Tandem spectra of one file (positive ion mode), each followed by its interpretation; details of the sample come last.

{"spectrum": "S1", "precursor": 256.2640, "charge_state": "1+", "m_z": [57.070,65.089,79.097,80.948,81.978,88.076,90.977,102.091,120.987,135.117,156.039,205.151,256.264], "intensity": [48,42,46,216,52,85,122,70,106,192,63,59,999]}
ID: Ion formula probably C16H34NO+. Elutes at 6.5 min.

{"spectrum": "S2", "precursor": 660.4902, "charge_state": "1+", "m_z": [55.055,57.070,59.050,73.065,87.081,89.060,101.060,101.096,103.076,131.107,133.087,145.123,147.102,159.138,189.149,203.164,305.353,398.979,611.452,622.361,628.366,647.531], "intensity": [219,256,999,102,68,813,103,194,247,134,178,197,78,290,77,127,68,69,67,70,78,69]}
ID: C32H70NO12+; most likely C32H66O12 as [M+NH4]+. No structure assigned. Class: Organooxygen compounds. (p = 0.75). Elutes at 4.8 min.
Fragment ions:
- m/z 203.164 C11H23O3+
- m/z 189.149 C10H21O3+
- m/z 159.138 C9H19O2+
- m/z 147.102 C7H15O3+
- m/z 145.123 C8H17O2+
- m/z 133.087 C6H13O3+
- m/z 131.107 C7H15O2+
- m/z 103.076 C5H11O2+
- m/z 101.096 C6H13O+
- m/z 101.060 C5H9O2+
- m/z 89.060 C4H9O2+
- m/z 87.081 C5H11O+
- m/z 73.065 C4H9O+
- m/z 59.050 C3H7O+
- m/z 57.070 C4H9+
- m/z 55.055 C4H7+

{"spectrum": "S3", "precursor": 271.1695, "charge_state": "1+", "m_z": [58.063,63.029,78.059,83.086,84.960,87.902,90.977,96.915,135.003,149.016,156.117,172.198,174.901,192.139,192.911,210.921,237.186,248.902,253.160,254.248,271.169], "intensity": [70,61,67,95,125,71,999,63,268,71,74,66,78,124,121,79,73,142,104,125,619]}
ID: Ion formula probably C18H23O2+. The call may need more than this one scan. Much of the strong signal is not assigned to this ion. Elutes at 5.1 min.

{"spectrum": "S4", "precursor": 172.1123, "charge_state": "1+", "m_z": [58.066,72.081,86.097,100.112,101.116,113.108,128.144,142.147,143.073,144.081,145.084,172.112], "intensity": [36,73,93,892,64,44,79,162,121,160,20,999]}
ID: Composition C12H14N+; not identified further. Elutes at 4.7 min.

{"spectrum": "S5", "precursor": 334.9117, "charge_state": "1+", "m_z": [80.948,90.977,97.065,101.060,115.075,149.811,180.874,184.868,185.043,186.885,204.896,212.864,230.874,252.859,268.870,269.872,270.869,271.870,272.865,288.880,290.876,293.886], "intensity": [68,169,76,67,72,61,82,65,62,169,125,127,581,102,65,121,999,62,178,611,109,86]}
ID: Likely inorganic or metal-containing ion. (p = 0.80). Elutes at 8.4 min.

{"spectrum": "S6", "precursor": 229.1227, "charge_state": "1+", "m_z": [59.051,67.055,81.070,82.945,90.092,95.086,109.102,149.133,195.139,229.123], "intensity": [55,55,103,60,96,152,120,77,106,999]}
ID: C15H17O2+; most likely C15H16O2 as [M+H]+. No structure assigned. (p = 0.74). Elutes at 3.9 min.
Possible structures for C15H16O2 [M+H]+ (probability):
- 0.35 Bisphenol A, CC(C)(c1ccc(O)cc1)c1ccc(O)cc1
- 0.65 none of these
Fragment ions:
- m/z 229.123 C15H17O2+ (precursor)
- m/z 109.102 C8H13+
- m/z 95.086 C7H11+
- m/z 81.070 C6H9+
- m/z 67.055 C5H7+

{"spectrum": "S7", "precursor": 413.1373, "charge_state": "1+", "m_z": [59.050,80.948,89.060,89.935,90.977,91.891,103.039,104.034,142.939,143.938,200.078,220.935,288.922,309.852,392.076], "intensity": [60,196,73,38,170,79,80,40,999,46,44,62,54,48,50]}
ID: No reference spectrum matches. Formula: undetermined. Fragments with one fitting formula: 103.039 C4H7O3+, 89.060 C4H9O2+, 59.050 C3H7O+. Elutes at 3.9 min.

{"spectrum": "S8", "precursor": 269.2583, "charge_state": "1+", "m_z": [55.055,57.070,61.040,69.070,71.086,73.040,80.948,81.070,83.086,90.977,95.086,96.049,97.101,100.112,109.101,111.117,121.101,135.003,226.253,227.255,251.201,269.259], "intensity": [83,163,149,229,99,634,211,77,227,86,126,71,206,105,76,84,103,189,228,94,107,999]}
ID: Ion formula probably C16H33N2O+. (p = 0.62). Elutes at 4.9 min.
Fragment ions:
- m/z 269.259 C16H33N2O+ (precursor)
- m/z 226.253 C15H32N+ (HNCO lost)
- m/z 121.101 C9H13+
- m/z 111.117 C8H15+
- m/z 109.101 C8H13+
- m/z 100.112 C6H14N+
- m/z 97.101 C7H13+
- m/z 95.086 C7H11+
- m/z 83.086 C6H11+
- m/z 81.070 C6H9+
- m/z 73.040 C2H5N2O+
- m/z 71.086 C5H11+
- m/z 69.070 C5H9+
- m/z 57.070 C4H9+
- m/z 55.055 C4H7+

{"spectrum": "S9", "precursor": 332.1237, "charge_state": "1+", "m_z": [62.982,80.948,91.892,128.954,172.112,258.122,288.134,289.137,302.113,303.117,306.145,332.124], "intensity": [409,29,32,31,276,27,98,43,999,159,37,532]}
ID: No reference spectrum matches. Formula: undetermined. Losses from the precursor: CH2O to 302.113. Fragments with one fitting formula: 172.112 C12H14N+. Elutes at 4.7 min.

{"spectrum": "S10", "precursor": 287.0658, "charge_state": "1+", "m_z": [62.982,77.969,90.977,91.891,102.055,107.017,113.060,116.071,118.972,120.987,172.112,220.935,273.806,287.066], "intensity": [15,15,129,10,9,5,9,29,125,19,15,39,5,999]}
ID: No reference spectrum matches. Formula: undetermined. Fragments with one fitting formula: 116.071 C5H10NO2+, 113.060 C6H9O2+, 102.055 C4H8NO2+. Elutes at 4.4 min.

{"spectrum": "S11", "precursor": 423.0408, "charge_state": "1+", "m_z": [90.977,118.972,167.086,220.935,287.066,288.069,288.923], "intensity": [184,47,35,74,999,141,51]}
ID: Likely inorganic or metal-containing ion. (p = 0.80). Elutes at 4.4 min.

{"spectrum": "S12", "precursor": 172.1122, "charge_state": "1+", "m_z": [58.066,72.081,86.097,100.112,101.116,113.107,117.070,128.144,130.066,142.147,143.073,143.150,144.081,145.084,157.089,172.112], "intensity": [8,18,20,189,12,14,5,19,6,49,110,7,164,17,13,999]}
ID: Composition C12H14N+; not identified further. Elutes at 4.0 min.

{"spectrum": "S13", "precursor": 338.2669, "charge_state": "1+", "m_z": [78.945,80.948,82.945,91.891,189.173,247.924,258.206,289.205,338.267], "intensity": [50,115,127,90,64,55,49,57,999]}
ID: Composition C18H37NNaO3+; not identified further. Another ion of the same compound would help confirm this. Elutes at 4.7 min.

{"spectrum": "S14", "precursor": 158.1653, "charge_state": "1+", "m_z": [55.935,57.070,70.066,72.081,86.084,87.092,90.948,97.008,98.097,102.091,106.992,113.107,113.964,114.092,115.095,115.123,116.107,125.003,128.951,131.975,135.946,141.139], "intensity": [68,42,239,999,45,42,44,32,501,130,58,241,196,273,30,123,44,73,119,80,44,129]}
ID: C8H20N3+; most likely C8H19N3 as [M+H]+. No structure assigned. (p = 0.81). Elutes at 4.7 min.
Possible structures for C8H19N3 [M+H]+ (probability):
- 0.16 1,4,7-Triazacycloundecane, C1CCNCCNCCNC1
- 0.04 1,4,8-triazacycloundecane, C1CNCCCNCCNC1
- 0.80 none of these
Fragment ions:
- m/z 141.139 C8H17N2+ (NH3 lost)
- m/z 115.123 C6H15N2+ (C2H5N lost)
- m/z 113.107 C6H13N2+ (C2H7N lost)
- m/z 98.097 C6H12N+ (C2H8N2 lost)
- m/z 87.092 C4H11N2+ (C4H9N lost)
- m/z 72.081 C4H10N+ (C4H10N2 lost)
- m/z 70.066 C4H8N+ (C4H12N2 lost)
- m/z 57.070 C4H9+

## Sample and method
Source: Homo sapiens
Instrument: Q Exactive
Material: serum
Data set: U19 T1000 Serum Untargeted Metabolomics
Keywords: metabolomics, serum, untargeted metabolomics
